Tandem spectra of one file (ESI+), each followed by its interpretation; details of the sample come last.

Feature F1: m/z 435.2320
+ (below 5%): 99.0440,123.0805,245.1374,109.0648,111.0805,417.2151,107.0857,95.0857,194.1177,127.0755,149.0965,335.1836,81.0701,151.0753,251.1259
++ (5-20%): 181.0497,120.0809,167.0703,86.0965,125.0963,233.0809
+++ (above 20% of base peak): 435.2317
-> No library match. No confident formula. By mass alone: 149.0965 C10H13O+, 120.0809 C8H10N+, 107.0857 C8H11+, 95.0857 C7H11+, 86.0965 C5H12N+, 81.0701 C6H9+. Commonly read as 120.0809 (phenylalanine immonium), 86.0965 (leucine or isoleucine immonium), though other structures fit. Retention time: 3.2 min.

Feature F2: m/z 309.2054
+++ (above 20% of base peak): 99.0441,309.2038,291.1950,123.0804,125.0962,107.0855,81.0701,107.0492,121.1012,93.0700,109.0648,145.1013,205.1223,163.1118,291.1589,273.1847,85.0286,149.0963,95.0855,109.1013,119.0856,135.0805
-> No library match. Candidate ion formulas, none certain: C18H29O4+, score 0.90. Assuming C18H29O4+: fragments: 291.1950 C18H27O3+, 107.0855 C8H11+, 99.0441 C5H7O2+. Precursor loses H2O to 291.1950, 2 H2O to 273.1847. Retention time: 3.2 min.

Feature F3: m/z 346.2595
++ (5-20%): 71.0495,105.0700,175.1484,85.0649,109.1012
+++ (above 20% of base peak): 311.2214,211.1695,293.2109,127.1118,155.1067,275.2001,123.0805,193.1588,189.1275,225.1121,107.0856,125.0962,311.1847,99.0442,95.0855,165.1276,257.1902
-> Fragments: 311.2214 C18H31O4+, 293.2109 C18H29O3+, 211.1695 C13H23O2+, 127.1118 C8H15O+. C18H36NO5+; most likely C18H32O5 as [M+NH4]+. No structure assigned. Estimated probability 0.90. Retention time: 3.3 min.

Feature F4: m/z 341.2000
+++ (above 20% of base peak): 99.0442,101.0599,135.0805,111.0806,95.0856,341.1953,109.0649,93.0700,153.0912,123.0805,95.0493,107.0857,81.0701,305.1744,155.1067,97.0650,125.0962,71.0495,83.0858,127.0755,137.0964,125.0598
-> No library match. No confident formula. By mass alone: 137.0964 C9H13O+, 107.0857 C8H11+, 101.0599 C5H9O2+, 95.0856 C7H11+, 93.0700 C7H9+, 83.0858 C6H11+, 81.0701 C6H9+, 71.0495 C4H7O+. Retention time: 3.3 min.

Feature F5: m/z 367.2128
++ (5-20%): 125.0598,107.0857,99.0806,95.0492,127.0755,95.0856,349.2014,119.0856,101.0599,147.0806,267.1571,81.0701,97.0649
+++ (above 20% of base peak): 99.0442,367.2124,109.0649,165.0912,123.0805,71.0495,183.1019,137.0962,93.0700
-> Assigned ions: 165.0912 C10H13O2+, 109.0649 C7H9O+, 99.0442 C5H7O2+. C20H31O6+; most likely C20H30O6 as [M+H]+. No structure assigned. Estimated probability 0.82. Retention time: 3.3 min.

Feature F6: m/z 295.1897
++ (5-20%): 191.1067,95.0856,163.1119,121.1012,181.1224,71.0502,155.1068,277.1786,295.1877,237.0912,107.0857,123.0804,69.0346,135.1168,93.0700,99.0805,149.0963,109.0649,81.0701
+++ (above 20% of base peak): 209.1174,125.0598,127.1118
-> Main product ions: 209.1174 C12H17O3+, 125.0598 C7H9O2+. C17H27O4+; most likely C17H26O4 as [M+H]+. No structure assigned. Estimated probability 0.89. Retention time: 3.3 min.

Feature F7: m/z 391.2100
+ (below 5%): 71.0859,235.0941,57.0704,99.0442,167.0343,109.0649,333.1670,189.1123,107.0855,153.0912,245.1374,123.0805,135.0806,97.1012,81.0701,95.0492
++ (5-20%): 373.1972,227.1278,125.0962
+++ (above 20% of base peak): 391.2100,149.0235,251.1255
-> Fragment formulas: 373.1972 C20H30NaO5+, 251.1255 C12H20NaO4+, 227.1278 C12H19O4+, 149.0235 C8H5O3+. C20H32NaO6+; most likely C20H32O6 as [M+Na]+. No structure assigned. Estimated probability 0.75. Retention time: 3.4 min.

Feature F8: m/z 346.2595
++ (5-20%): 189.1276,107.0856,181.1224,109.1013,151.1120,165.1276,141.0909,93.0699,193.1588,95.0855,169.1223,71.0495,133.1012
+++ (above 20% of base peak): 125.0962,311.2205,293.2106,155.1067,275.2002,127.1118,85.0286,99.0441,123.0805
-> Fragments: 311.2205 C18H31O4+, 293.2106 C18H29O3+, 155.1067 C9H15O2+. C18H36NO5+; most likely C18H32O5 as [M+NH4]+. No structure assigned. Estimated probability 0.88. Retention time: 3.4 min.

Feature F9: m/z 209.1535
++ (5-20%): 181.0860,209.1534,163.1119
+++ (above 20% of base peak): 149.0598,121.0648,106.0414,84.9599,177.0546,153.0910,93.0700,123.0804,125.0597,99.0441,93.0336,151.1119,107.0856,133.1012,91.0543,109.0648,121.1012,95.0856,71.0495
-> Peaks explained: 153.0910 C9H13O2+, 121.0648 C8H9O+. C13H21O2+; most likely C13H20O2 as [M+H]+. No structure assigned. Estimated probability 0.82. Retention time: 3.4 min.

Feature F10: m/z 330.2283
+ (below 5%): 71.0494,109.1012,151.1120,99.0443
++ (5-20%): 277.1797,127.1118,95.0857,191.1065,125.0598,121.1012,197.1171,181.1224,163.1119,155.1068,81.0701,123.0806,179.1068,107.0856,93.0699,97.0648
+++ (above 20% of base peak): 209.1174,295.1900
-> Fragment formulas: 295.1900 C17H27O4+, 277.1797 C17H25O3+, 127.1118 C8H15O+, 95.0857 C7H11+. C17H32NO5+; most likely C17H28O5 as [M+NH4]+. No structure assigned. Some main peaks are unassigned, so the spectrum may be mixed. Retention time: 3.6 min.

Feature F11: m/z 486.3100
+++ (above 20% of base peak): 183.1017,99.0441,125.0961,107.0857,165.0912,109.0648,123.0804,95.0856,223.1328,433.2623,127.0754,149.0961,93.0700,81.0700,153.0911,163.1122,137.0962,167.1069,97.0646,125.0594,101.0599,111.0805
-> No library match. No confident formula. By mass alone: 163.1122 C11H15O+, 107.0857 C8H11+, 95.0856 C7H11+, 93.0700 C7H9+, 81.0700 C6H9+. Retention time: 3.6 min.

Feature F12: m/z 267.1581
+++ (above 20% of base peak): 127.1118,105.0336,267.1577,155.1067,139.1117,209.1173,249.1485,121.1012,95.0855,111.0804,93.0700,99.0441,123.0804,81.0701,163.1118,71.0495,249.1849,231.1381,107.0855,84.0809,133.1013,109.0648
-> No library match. No confident formula. Precursor loses H2O to 249.1485, 2 H2O to 231.1381. By mass alone: 107.0855 C8H11+, 95.0855 C7H11+, 93.0700 C7H9+, 84.0809 C5H10N+, 81.0701 C6H9+, 71.0495 C4H7O+. Commonly read as 84.0809 (lysine or pipecolate immonium), though other structures fit. Retention time: 3.6 min.

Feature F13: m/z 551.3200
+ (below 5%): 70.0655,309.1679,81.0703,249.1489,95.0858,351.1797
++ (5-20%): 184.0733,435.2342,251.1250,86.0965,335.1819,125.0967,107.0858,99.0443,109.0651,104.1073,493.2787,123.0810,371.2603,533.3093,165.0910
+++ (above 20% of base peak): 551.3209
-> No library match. No confident formula. Precursor loses H2O to 533.3093. By mass alone: 109.0651 C7H9O+, 107.0858 C8H11+, 104.1073 C5H14NO+, 99.0443 C5H7O2+, 95.0858 C7H11+, 86.0965 C5H12N+, 81.0703 C6H9+, 70.0655 C4H8N+. Commonly read as 104.1073 (choline), 70.0655 (proline immonium), though other structures fit. Retention time: 3.7 min.

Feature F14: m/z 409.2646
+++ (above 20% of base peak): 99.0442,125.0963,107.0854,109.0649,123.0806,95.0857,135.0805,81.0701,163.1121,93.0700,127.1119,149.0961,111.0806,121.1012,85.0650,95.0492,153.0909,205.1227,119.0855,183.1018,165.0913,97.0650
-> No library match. No confident formula. By mass alone: 163.1121 C11H15O+, 119.0855 C9H11+, 107.0854 C8H11+, 95.0857 C7H11+, 93.0700 C7H9+, 85.0650 C5H9O+, 81.0701 C6H9+. Retention time: 3.7 min.

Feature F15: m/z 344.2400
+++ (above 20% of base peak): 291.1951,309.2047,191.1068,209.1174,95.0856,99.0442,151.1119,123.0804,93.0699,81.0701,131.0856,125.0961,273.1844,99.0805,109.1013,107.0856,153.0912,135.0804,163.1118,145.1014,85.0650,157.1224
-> Tentative composition C16H35NNaO5+. Another ion of the same compound would help confirm this. Estimated probability 0.85. Retention time: 3.8 min.

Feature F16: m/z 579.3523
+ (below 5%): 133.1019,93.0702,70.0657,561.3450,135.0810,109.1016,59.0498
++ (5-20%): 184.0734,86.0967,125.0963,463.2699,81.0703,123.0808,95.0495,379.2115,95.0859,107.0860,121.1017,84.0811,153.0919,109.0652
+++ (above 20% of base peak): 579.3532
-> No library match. No confident formula. By mass alone: 153.0919 C9H13O2+, 109.0652 C7H9O+, 107.0860 C8H11+, 95.0859 C7H11+, 95.0495 C6H7O+, 86.0967 C5H12N+, 84.0811 C5H10N+, 81.0703 C6H9+. Commonly read as 84.0811 (lysine or pipecolate immonium), though other structures fit. Retention time: 3.8 min.

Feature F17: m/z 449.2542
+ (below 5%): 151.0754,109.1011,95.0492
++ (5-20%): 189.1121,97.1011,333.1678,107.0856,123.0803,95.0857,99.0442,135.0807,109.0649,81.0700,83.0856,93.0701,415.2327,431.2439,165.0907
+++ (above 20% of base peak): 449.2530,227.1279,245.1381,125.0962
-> Likely Androsterone glucuronide, CC12CCC3C(CCC4CC(OC5OC(C(=O)O)C(O)C(O)C5O)CCC43C)C1CCC2=O or a close isomer (C25H38O8, [M+H-H2O]+). A better scan would help confirm this. Estimated probability 0.74. Retention time: 3.9 min.
Structure candidates for C25H38O8 [M+H-H2O]+, most likely first: Androsterone glucuronide, CC12CCC3C(CCC4CC(OC5OC(C(=O)O)C(O)C(O)C5O)CCC43C)C1CCC2=O (0.47); CC12CCC3C(CCC4CC(OC(=O)C(O)C(O)C(O)C(O)C=O)CCC43C)C1CCC2=O (0.04); 5alpha-dihydrotestosterone 17-O-(beta-glucuronate), CC12CCC(=O)CC1CCC1C2CCC2(C)C(OC3OC(C(=O)O)C(O)C(O)C3O)CCC12 (0.04); not listed (0.45)

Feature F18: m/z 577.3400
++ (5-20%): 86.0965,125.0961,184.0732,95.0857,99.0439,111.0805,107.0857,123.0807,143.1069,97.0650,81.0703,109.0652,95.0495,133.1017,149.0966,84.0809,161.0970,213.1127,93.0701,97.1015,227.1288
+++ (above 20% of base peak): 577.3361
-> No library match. Candidate ion formulas, none certain: C31H50N2O6P+, score 0.10. By mass alone: 143.1069 C8H15O2+, 109.0652 C7H9O+, 107.0857 C8H11+, 97.0650 C6H9O+, 95.0857 C7H11+, 95.0495 C6H7O+, 86.0965 C5H12N+, 81.0703 C6H9+. Retention time: 3.9 min.

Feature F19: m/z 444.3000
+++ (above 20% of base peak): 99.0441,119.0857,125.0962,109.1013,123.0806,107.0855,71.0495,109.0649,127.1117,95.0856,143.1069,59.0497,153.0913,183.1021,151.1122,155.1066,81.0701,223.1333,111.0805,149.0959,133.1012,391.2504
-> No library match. No confident formula. By mass alone: 151.1122 C10H15O+, 143.1069 C8H15O2+, 119.0857 C9H11+, 109.1013 C8H13+, 107.0855 C8H11+, 95.0856 C7H11+, 71.0495 C4H7O+, 59.0497 C3H7O+. Retention time: 4.0 min.

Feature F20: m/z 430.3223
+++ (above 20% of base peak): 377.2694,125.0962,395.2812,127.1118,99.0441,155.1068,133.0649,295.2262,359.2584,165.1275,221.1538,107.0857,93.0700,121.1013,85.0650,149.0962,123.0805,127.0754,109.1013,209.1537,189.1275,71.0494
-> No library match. No confident formula. By mass alone: 109.1013 C8H13+, 107.0857 C8H11+, 93.0700 C7H9+, 85.0650 C5H9O+, 71.0494 C4H7O+. Retention time: 4.1 min.

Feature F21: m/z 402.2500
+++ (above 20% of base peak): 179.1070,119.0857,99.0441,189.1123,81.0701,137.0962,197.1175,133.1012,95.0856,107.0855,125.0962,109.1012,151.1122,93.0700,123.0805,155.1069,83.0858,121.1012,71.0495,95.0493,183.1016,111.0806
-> Fragments: 179.1070 C11H15O2+, 119.0857 C9H11+. C20H36NO7+; most likely C20H32O7 as [M+NH4]+. No structure assigned. Estimated probability 0.76. Retention time: 4.2 min.

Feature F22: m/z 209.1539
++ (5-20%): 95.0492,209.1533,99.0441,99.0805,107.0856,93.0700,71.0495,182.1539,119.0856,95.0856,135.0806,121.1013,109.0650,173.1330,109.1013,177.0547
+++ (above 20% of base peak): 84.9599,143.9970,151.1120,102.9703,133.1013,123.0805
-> Fragments: 151.1120 C10H15O+, 99.0805 C6H11O+, 99.0441 C5H7O2+, 95.0492 C6H7O+. C13H21O2+; most likely C13H20O2 as [M+H]+. No structure assigned. Estimated probability 0.80. Retention time: 4.2 min.
Structure candidates for C13H20O2 [M+H]+, most likely first: CC(=O)C=CC12OC1(C)CCCC2(C)C (0.10); CC(=O)C=CC1C(C)=CC(O)CC1(C)C (0.06); not listed (0.84)

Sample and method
Organism or sample type: Homo sapiens
Acquired on: Q Exactive
Study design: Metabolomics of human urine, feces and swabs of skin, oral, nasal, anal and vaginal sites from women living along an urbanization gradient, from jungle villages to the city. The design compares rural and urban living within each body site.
Extract: ethanol-water (9:1)
Clinical group: healthy
Material: vagina
Method: C18 positive ESI, Q Exactive
Study: Amerindians UrbanizationGradient
Repository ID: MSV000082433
